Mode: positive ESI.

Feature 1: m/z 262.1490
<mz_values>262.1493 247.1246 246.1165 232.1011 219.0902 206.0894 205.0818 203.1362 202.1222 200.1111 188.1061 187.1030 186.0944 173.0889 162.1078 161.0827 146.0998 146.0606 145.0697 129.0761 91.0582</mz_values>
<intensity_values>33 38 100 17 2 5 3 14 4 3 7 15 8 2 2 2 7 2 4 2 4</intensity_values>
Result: Candidate ion formulas, none certain: C12H24NO3S+ (score 0.70, explains 65%). If right, neutral C12H23NO3S, [M+H]+. Under C12H24NO3S+: assigned ions: 246.1165 C11H20NO3S+, 232.1011 C10H18NO3S+. Elutes at 167 s.

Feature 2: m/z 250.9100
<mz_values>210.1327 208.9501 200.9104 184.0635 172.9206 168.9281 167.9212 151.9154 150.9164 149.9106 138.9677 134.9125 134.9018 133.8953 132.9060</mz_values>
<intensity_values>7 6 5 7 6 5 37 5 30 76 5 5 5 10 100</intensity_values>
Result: Reads as inorganic or metal-containing ion. Elutes at 12 s.

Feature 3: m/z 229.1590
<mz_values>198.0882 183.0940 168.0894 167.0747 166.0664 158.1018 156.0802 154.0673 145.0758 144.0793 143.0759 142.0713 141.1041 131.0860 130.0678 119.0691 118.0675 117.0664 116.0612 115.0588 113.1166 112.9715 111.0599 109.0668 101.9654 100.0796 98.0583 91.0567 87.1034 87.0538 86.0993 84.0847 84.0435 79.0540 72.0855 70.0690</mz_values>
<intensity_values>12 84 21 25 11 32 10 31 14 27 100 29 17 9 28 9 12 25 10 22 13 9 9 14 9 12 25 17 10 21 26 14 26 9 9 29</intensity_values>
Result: Small ions: 131.0860 C10H11+, 79.0540 C6H7+. Elutes at 49 s.

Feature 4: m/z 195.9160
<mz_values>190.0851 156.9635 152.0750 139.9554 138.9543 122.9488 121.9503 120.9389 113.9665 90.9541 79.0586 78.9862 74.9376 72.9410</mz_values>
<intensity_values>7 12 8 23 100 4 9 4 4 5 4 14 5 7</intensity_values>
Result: Reads as inorganic or metal-containing ion. Elutes at 23 s.

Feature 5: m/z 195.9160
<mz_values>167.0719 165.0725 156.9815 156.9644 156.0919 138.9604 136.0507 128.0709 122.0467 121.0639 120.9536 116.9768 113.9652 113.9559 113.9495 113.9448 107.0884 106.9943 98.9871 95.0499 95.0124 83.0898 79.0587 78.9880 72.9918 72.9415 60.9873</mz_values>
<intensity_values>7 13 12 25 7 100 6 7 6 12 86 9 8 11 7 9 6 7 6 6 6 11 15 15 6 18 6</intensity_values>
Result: No confident match or formula. Elutes at 173 s.

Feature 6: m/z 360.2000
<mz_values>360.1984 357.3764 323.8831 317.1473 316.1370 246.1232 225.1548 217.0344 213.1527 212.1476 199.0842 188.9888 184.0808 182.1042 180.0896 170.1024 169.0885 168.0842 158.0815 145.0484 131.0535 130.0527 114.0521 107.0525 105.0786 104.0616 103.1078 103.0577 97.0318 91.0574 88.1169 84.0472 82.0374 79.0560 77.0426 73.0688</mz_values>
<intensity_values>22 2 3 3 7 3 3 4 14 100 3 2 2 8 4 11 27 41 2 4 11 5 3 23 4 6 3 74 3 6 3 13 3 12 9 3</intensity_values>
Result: Best ion formula, uncertain: C21H27FNO3+. This scan alone may not settle the call. Some main peaks are unassigned, so the spectrum may be mixed. Elutes at 86 s.

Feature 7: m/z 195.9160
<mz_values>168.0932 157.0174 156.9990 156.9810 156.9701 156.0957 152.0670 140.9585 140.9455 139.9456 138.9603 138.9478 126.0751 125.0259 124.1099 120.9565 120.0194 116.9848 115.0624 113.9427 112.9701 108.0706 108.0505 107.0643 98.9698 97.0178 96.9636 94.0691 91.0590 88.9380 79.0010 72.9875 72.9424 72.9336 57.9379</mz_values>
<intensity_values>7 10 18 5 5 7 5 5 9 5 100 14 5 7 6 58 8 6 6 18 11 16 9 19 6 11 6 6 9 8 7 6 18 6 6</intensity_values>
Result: Reads as inorganic or metal-containing ion. This scan alone may not settle the call. Elutes at 152 s.

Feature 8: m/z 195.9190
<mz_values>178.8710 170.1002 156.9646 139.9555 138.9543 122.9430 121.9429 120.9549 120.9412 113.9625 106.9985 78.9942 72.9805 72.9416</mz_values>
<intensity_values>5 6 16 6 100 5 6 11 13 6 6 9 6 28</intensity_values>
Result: Reads as inorganic or metal-containing ion. Elutes at 11 s.

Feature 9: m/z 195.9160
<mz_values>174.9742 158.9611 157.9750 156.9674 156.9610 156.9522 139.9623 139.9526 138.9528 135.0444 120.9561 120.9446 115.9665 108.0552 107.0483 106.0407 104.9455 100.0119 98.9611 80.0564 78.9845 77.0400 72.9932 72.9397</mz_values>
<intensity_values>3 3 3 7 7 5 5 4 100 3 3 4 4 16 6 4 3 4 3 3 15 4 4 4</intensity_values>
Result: Reads as inorganic or metal-containing ion. Elutes at 2 s.

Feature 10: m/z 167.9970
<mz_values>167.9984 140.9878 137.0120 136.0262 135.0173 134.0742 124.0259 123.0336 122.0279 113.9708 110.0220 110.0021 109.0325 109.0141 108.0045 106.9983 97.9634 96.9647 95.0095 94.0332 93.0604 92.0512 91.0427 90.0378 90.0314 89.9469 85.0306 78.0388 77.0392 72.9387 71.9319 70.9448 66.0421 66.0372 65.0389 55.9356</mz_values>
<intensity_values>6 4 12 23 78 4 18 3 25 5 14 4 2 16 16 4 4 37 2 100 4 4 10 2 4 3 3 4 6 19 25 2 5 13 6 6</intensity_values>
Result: No annotation. Elutes at 107 s.

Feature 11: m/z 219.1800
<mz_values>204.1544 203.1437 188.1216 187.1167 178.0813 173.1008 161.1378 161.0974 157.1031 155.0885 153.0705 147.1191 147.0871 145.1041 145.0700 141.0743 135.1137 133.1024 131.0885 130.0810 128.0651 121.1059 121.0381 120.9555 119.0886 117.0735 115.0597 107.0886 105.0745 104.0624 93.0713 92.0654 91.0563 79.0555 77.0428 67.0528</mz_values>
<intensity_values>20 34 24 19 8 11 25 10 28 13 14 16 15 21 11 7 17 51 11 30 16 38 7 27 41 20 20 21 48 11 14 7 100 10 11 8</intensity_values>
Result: No confident match or formula. Elutes at 131 s.

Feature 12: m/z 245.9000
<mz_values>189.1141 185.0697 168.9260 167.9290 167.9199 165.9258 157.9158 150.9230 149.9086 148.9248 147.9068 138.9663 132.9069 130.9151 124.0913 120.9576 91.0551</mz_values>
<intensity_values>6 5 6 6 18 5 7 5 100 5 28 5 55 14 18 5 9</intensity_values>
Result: Reads as inorganic or metal-containing ion. Elutes at 20 s.

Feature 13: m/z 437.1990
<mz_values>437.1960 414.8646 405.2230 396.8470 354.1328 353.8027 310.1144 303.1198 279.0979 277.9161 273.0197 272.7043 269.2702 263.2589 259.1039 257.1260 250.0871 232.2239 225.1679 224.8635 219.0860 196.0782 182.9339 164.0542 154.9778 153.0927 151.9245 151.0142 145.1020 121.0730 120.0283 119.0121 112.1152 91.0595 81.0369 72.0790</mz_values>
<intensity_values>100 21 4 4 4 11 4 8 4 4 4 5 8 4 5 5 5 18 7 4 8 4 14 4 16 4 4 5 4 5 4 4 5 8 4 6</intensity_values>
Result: Small ions: 153.0927 C9H13O2+, 145.1020 C11H13+. Elutes at 201 s.

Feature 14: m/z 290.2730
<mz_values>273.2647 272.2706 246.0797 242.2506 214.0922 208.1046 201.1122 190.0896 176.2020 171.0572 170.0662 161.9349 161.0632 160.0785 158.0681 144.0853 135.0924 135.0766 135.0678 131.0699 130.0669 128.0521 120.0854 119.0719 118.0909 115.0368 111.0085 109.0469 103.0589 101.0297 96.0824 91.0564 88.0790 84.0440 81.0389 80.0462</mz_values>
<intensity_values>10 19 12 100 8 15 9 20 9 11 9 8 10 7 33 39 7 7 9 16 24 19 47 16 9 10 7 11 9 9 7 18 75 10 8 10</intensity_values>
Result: No annotation. Elutes at 70 s.

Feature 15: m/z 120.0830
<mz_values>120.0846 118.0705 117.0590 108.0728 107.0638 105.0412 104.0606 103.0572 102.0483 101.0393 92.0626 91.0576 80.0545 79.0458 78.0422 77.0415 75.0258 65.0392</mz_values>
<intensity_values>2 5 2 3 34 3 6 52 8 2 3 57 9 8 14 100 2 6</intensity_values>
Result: Precursor loses NH3 to 103.0572. Small ions: 65.0392 C5H5+. Elutes at 45 s.

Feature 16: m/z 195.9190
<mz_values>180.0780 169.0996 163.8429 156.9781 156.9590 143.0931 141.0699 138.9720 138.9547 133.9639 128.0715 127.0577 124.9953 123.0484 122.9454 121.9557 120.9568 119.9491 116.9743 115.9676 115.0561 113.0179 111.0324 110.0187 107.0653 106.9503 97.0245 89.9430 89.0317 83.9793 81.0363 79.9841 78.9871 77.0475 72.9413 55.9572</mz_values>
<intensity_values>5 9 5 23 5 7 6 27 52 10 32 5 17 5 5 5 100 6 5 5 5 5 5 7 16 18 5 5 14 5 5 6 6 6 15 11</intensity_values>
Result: Reads as inorganic or metal-containing ion. This scan alone may not settle the call. Elutes at 160 s.

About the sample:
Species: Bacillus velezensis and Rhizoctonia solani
Instrument: Xevo G2 Q-Tof
Preparation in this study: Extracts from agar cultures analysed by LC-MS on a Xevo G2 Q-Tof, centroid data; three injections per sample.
Setting: co-culture zone, pathogen side
Treatment: co-culture with R. solani
Project: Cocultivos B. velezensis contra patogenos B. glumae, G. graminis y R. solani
Keywords: coculture
